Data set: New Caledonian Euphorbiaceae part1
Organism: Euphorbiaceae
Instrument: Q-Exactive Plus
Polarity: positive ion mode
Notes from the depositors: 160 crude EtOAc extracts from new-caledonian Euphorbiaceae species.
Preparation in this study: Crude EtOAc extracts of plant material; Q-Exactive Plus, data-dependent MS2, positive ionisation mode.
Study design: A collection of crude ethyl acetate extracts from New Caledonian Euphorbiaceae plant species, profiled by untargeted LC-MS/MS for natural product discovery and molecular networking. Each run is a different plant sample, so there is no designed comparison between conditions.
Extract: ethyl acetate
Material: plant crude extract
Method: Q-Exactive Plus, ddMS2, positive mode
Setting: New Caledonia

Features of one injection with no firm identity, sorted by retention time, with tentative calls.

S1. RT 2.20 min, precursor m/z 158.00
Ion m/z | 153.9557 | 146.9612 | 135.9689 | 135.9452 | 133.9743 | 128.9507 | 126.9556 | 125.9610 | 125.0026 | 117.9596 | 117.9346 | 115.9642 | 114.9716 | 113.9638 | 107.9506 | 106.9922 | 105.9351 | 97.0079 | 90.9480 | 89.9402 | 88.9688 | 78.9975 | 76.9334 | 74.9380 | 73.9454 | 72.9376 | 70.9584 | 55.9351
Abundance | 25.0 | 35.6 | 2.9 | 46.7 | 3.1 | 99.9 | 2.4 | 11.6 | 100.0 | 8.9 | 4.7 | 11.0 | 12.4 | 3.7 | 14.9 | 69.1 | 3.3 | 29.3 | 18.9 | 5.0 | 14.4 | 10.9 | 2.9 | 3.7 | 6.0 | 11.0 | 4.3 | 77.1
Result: Likely inorganic or metal-containing ion.

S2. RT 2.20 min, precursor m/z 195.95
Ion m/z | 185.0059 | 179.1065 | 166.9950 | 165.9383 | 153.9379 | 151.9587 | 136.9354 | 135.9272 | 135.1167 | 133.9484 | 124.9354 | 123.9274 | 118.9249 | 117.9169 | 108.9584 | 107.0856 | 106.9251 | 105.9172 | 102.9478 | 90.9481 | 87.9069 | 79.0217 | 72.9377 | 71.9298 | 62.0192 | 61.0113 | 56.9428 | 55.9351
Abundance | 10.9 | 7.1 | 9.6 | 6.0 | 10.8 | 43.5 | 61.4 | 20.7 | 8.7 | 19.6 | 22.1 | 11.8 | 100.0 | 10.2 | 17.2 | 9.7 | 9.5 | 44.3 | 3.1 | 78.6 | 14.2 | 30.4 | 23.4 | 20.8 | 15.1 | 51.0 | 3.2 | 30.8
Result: Likely inorganic or metal-containing ion.

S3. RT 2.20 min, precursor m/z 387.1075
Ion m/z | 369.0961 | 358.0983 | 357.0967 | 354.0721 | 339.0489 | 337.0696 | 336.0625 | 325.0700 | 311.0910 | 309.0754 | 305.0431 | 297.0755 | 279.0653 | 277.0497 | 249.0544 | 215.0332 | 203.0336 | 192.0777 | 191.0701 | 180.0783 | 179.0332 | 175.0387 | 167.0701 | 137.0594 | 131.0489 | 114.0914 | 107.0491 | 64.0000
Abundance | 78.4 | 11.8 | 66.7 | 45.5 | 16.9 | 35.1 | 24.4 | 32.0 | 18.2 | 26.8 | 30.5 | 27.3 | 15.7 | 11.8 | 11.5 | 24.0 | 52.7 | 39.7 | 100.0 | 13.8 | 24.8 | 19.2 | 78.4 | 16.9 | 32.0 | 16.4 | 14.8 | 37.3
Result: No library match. Formula: undetermined. By mass alone: 131.0489 C9H7O+, 114.0914 C6H12NO+, 107.0491 C7H7O+.

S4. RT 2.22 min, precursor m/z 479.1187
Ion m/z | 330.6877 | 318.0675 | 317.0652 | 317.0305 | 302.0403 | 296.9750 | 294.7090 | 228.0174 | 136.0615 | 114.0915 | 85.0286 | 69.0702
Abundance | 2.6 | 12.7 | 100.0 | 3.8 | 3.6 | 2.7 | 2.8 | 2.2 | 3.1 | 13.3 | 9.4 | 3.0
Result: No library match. Formula: undetermined. By mass alone: 114.0915 C6H12NO+, 85.0286 C4H5O2+.

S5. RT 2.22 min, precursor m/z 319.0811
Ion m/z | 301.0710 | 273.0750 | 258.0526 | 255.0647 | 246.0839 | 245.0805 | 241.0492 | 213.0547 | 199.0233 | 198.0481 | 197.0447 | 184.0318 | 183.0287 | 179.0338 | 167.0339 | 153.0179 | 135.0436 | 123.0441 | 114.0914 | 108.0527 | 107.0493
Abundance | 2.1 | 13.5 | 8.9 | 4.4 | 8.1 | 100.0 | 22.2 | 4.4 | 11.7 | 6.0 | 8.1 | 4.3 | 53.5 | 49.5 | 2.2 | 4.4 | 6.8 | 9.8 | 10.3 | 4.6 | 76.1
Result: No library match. Formula: undetermined. By mass alone: 123.0441 C7H7O2+, 114.0914 C6H12NO+, 107.0493 C7H7O+.

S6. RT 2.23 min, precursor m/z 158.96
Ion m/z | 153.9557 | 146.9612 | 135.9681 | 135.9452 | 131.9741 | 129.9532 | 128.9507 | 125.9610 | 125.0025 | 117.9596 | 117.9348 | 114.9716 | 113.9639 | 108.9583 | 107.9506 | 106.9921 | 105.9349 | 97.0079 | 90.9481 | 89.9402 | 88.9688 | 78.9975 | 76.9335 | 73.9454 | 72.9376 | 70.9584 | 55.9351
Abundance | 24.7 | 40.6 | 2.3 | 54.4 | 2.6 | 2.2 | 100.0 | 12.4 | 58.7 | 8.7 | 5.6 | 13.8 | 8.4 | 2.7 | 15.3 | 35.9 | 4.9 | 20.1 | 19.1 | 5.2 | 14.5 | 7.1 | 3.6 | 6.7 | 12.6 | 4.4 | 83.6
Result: Likely inorganic or metal-containing ion.

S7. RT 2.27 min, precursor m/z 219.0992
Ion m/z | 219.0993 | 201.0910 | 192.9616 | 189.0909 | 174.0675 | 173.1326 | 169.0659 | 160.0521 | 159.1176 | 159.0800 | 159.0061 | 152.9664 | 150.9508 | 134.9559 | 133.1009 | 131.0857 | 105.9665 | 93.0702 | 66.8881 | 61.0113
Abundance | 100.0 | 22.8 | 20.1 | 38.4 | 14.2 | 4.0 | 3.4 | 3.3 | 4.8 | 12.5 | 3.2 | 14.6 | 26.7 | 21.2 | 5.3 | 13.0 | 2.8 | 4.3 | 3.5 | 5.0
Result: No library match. Formula: undetermined. By mass alone: 133.1009 C10H13+, 93.0702 C7H9+.

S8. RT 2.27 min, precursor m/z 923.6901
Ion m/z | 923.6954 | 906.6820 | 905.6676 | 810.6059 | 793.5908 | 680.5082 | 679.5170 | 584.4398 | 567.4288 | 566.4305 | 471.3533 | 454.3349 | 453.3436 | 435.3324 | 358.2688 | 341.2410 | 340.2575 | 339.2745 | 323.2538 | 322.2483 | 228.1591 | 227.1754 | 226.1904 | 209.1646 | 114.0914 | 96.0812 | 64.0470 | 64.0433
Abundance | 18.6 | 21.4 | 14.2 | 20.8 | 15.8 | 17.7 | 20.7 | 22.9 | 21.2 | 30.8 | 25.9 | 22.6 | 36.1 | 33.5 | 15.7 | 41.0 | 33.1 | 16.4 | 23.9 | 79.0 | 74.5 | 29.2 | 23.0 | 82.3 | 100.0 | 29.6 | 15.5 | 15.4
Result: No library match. Formula: undetermined. By mass alone: 114.0914 C6H12NO+, 96.0812 C6H10N+.
